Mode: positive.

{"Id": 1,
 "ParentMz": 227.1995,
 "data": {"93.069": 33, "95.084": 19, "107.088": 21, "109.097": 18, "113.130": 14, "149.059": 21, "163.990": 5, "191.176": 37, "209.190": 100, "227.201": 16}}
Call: Neutral losses: H2O to 209.190. Ion C14H27O2+, likely [M+H]+ of C14H26O2; structure open. Confidence 0.89. It comes off at 6.6 min.
Ranked candidates for C14H26O2 [M+H]+: 5-(5-methylnonyl)oxolan-2-one, CCCCC(C)CCCCC1CCC(=O)O1 20%; 3,5-dipentyloxolan-2-one, CCCCCC1CC(CCCCC)C(=O)O1 8%; none of these 72%

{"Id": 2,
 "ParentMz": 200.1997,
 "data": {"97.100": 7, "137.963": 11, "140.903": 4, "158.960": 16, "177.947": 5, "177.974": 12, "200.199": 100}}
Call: Best ion formula, uncertain: C12H26NO+. This scan alone may not settle the call. It comes off at 6.6 min.

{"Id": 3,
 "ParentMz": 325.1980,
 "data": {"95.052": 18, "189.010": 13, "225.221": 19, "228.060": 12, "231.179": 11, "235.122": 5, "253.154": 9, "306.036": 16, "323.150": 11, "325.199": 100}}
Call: Ion formula C16H30NaO5+; adduct and structure open. This ion alone may not settle the call. It comes off at 6.8 min.

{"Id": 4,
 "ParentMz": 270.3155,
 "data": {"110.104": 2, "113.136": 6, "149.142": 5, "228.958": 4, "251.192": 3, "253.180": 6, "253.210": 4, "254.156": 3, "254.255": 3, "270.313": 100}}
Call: Best ion formula, uncertain: C18H40N+. It comes off at 6.8 min.

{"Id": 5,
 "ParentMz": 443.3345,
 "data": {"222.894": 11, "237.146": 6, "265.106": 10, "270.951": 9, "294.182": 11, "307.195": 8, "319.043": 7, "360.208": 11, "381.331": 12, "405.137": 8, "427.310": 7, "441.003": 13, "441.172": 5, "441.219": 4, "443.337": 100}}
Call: Best ion formula, uncertain: C23H48NaO6+. This ion alone may not settle the call. It comes off at 6.8 min.

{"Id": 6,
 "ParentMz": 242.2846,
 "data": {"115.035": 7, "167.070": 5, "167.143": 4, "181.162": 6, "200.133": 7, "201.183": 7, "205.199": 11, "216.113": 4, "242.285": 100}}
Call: Best ion formula, uncertain: C16H36N+. It comes off at 6.8 min.

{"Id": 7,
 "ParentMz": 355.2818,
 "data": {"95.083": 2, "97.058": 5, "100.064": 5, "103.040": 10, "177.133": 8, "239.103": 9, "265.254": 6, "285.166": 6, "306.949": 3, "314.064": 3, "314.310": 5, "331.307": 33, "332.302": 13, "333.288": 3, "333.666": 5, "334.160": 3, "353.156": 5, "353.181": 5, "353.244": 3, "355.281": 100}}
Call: Ion formula C21H39O4+; adduct and structure open. This scan alone may not settle the call. It comes off at 6.9 min.

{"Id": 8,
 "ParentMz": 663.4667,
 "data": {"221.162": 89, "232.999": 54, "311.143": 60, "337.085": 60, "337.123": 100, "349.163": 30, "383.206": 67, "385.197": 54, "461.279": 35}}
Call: Best ion formula, uncertain: C33H68NaO11+. This ion alone may not settle the call. It comes off at 6.9 min.

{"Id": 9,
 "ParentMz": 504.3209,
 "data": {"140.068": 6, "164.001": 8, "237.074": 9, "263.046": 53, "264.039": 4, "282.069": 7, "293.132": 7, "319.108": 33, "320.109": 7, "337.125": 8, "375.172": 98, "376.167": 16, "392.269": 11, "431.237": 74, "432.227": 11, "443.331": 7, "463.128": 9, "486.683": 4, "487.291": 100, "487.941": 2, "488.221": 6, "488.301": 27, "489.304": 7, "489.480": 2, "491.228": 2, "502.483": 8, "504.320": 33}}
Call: Best ion formula, uncertain: C29H47NO4P+. Confidence 0.57. It comes off at 7.0 min.
Ranked candidates for C29H43O4P [M+NH4]+: CC(C)(C)c1cc2c(c(C(C)(C)C)c1)OP(=O)(O)Oc1c(cc(C(C)(C)C)cc1C(C)(C)C)C2 47%; none of these 53%

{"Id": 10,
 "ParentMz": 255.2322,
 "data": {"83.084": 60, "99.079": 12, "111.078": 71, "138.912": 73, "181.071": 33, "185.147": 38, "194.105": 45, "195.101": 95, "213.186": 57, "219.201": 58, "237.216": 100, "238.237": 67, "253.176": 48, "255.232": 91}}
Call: Neutral losses: C3H6 to 213.186. Ion formula C16H31O2+; adduct and structure open. This scan alone may not settle the call. Some main peaks are unassigned, so the spectrum may be mixed. It comes off at 7.1 min.

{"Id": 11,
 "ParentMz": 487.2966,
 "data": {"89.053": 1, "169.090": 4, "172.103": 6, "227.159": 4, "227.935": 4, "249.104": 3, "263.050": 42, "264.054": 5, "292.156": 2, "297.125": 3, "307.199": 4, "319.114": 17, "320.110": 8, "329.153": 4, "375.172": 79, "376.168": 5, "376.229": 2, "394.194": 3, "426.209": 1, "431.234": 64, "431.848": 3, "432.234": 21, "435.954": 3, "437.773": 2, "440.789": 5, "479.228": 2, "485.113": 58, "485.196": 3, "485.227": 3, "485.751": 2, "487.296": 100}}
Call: Neutral losses: C4H8 to 431.234. Best ion formula, uncertain: C29H44O4P+. This scan alone may not settle the call. It comes off at 7.1 min.

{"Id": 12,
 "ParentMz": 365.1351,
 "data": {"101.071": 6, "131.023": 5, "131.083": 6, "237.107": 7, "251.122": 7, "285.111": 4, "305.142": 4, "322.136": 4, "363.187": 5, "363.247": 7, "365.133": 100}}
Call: Best ion formula, uncertain: C20H22NaO5+. This ion alone may not settle the call. It comes off at 7.1 min.

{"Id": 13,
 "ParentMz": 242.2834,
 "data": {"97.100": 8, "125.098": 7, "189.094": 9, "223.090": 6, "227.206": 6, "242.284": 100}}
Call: Best ion formula, uncertain: C16H36N+. It comes off at 7.2 min.

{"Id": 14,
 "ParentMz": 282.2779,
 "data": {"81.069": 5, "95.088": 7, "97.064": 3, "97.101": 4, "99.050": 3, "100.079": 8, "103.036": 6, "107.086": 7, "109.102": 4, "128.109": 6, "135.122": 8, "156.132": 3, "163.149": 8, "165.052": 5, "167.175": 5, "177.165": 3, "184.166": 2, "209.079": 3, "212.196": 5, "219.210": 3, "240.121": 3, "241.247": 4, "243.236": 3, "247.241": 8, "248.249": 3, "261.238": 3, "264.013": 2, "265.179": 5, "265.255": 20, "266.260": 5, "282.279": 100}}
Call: Neutral losses: H2O + NH3 to 247.241. Ion formula C18H36NO+; adduct and structure open. It comes off at 7.3 min.

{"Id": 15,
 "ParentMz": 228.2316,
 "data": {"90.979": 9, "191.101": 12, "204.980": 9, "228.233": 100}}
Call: Best ion formula, uncertain: C14H30NO+. It comes off at 7.3 min.

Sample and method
Mass spectrometer: maXis
Study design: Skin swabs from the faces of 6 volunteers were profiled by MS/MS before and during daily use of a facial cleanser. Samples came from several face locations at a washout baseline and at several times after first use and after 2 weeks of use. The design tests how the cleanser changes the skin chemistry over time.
Sample metadata: run type: blank
Study: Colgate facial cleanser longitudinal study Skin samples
